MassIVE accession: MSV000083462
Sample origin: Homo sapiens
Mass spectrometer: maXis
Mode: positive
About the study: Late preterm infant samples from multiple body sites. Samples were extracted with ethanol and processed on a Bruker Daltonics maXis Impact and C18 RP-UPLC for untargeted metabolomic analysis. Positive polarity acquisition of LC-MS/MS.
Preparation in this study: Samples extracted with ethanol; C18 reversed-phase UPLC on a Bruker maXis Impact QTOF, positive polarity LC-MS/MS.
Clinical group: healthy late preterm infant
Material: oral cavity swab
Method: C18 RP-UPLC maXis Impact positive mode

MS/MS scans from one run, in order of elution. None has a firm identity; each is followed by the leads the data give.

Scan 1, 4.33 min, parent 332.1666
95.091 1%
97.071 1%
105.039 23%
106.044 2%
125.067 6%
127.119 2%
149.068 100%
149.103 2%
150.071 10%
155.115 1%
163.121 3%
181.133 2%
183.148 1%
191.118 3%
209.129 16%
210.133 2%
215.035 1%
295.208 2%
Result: Ion formula probably C16H27ClNO4+. A better scan would help confirm this. Confidence 0.79.
Peak assignments: 209.129 = C10H22ClO2+ (loss of C6H5NO2)

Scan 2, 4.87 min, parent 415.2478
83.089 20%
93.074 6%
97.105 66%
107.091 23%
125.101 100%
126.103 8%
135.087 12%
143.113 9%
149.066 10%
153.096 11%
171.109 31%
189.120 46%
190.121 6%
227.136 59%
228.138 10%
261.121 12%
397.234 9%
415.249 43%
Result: Ion formula probably C23H36NaO5+. This ion alone may not settle the call. Some main peaks are unassigned, so the spectrum may be mixed.

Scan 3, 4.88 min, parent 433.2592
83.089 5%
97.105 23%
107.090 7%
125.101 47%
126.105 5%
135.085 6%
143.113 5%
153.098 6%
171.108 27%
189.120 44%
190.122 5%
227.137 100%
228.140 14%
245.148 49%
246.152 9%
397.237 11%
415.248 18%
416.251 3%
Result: Neutral losses: H2O to 415.248, 2 H2O to 397.237.

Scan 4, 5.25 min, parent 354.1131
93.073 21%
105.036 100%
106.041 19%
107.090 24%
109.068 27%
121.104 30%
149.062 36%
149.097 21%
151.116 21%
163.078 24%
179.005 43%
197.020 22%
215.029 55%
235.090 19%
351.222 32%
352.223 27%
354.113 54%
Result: Likely metal adduct ion. A better scan would help confirm this. Confidence 0.66.

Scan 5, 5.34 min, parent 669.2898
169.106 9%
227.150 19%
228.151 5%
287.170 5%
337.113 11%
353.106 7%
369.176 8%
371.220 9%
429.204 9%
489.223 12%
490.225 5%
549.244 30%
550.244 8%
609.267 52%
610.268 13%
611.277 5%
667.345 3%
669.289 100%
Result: Neutral losses: C2H4O2 to 609.267, C6H12O6 to 489.223.

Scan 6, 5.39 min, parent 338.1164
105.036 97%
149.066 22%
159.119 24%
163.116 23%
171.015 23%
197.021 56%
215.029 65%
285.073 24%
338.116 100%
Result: Ion formula probably C16H15F2N5Na+. A better scan would help confirm this.

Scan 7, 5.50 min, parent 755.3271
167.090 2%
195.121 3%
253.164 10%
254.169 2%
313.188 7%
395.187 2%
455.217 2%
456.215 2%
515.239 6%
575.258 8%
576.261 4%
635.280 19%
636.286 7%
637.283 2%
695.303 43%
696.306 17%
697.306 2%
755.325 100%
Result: Neutral losses: C2H4O2 to 695.303, C6H12O6 to 575.258.

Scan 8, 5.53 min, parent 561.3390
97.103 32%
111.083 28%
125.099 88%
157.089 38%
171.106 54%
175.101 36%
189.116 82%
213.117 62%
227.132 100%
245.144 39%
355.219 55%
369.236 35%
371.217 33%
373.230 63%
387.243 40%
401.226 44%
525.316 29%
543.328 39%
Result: Neutral losses: H2O to 543.328, 2 H2O to 525.316. Low-mass fragments fit 97.103 C7H13+.

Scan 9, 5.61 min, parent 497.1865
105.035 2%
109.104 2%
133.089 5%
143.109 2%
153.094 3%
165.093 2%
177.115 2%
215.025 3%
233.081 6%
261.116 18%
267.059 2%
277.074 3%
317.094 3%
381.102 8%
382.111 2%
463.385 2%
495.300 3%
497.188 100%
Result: Not annotated.

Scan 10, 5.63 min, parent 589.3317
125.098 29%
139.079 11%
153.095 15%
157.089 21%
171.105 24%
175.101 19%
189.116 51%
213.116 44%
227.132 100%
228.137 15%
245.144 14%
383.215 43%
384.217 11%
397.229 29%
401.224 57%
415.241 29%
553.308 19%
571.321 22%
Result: Neutral losses: H2O to 571.321, 2 H2O to 553.308.

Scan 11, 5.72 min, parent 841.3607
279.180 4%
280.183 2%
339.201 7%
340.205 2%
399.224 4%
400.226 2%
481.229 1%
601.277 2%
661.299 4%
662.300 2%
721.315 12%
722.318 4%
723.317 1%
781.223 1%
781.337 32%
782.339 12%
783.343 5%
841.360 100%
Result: Neutral losses: C2H4O2 to 781.337, C6H12O6 to 661.299.

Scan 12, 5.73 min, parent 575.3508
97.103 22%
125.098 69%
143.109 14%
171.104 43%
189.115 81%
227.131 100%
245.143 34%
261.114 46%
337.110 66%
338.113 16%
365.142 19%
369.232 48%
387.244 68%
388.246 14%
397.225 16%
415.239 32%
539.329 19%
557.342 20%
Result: Neutral losses: H2O to 557.342, 2 H2O to 539.329. Low-mass fragments fit 97.103 C7H13+.

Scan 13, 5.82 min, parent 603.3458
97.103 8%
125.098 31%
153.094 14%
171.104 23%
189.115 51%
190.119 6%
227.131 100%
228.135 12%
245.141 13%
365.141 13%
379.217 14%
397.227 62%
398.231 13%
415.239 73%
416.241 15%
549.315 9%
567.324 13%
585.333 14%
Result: Ion formula probably C30H51O12+. Some main peaks are unassigned, so the spectrum may be mixed.

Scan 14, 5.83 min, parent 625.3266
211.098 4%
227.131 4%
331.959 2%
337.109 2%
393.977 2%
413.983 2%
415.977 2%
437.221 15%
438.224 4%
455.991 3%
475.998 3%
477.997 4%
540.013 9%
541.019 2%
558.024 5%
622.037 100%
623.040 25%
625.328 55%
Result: Ion formula probably C30H50NaO12+. A better scan would help confirm this. Some main peaks are unassigned, so the spectrum may be mixed.

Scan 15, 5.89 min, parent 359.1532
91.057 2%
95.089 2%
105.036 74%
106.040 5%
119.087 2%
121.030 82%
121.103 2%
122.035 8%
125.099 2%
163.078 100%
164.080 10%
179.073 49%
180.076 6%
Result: Composition C20H23O6+; not identified further. A better scan would help confirm this. Some main peaks are unassigned, so the spectrum may be mixed.

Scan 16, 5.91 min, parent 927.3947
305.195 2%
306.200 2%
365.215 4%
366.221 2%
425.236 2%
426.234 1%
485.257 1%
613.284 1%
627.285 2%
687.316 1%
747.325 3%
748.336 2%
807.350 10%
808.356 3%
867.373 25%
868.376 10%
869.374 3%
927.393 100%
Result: Neutral losses: C2H4O2 to 867.373, C6H12O6 to 747.325.

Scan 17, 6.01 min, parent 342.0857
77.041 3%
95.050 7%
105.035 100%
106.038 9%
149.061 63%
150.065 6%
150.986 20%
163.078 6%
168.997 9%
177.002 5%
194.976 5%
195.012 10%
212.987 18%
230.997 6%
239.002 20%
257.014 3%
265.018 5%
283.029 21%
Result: Unassigned.

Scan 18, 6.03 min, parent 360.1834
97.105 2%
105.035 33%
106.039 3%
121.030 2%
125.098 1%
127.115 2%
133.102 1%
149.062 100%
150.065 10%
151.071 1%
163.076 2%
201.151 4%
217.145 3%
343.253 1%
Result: Ion formula probably C20H26NO5+. Confidence 0.53.
Peak assignments: 105.035 = C7H5O+ | 149.062 = C9H9O2+

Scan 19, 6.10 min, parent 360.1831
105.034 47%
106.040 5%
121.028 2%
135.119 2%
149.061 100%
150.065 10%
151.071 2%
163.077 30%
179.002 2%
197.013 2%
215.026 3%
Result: Ion formula probably C20H26NO5+. Confidence 0.53.
Peak assignments: 105.034 = C7H5O+ | 149.061 = C9H9O2+ | 163.077 = C10H11O2+ (loss of C10H15NO3)

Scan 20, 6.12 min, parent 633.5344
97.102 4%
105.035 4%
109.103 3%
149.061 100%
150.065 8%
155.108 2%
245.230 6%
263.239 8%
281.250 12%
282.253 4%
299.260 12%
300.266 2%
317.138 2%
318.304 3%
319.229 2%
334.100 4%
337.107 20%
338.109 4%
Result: Ion formula probably C36H73O8+. A better scan would help confirm this. Confidence 0.82.
Peak assignments: 105.035 = C7H5O+ | 149.061 = C9H9O2+ | 245.230 = C18H29+ | 263.239 = C18H31O+ | 281.250 = C18H33O2+ | 299.260 = C18H35O3+
Candidates for C18H36O4 [2M+H]+, with the chance of each: 9,10-Dihydroxystearic acid, CCCCCCCCC(O)C(O)CCCCCCCC(=O)O (0.30) | 1-[(2S,5R)-5-ethyloxolan-2-yl]dodecane-1,4,5-triol, CCCCCCCC(O)C(O)CCC(O)C1CCC(CC)O1 (0.04) | not listed (0.66)

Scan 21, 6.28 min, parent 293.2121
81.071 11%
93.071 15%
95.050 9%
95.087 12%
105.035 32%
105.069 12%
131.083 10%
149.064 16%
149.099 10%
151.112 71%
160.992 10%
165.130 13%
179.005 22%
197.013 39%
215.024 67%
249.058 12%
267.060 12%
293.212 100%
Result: Ion formula probably C18H29O3+.

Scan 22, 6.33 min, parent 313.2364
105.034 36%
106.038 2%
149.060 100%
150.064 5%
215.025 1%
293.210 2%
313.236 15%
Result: Tentative formulas, best first: C18H33O4+ 0.69. The first would be C18H32O4 as [M+H]+. If C18H33O4+: assigned ions: 149.060 C9H9O2+, 105.034 C7H5O+.

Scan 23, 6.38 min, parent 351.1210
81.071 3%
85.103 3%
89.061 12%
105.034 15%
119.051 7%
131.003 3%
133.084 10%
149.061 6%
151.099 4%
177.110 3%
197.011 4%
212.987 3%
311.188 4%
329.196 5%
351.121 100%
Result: Ion formula probably C21H19O5+. A better scan would help confirm this. Confidence 0.87.
Peak assignments: 81.071 = C6H9+ | 105.034 = C7H5O+ | 119.051 = C8H7O+ | 149.061 = C9H9O2+ | 351.121 = precursor

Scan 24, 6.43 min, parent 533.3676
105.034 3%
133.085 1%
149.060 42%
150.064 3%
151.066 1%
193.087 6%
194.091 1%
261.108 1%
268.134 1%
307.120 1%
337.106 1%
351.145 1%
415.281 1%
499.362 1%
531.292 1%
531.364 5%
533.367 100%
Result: Ion formula probably C26H54NaO9+. This ion alone may not settle the call. Confidence 0.61.
Peak assignments: 105.034 = C7H5O+ | 149.060 = C9H9O2+ | 193.087 = C11H13O3+

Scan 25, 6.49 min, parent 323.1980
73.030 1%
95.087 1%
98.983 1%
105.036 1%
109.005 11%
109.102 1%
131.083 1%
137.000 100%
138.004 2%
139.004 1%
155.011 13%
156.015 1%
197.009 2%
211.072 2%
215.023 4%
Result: [M+H]+ of C15H31O5P, probably butyl 3-dibutoxyphosphorylpropanoate, CCCCOC(=O)CCP(=O)(OCCCC)OCCCC. Class: Organic phosphonic acids and derivatives. Confidence 0.71.
Peak assignments: 109.005 = C2H6O3P+ | 137.000 = C3H6O4P+ (loss of C12H26O) | 155.011 = C3H8O5P+ (loss of C12H24)
Candidates for C15H31O5P [M+H]+, with the chance of each: butyl 3-dibutoxyphosphorylpropanoate, CCCCOC(=O)CCP(=O)(OCCCC)OCCCC (0.71) | not listed (0.29)
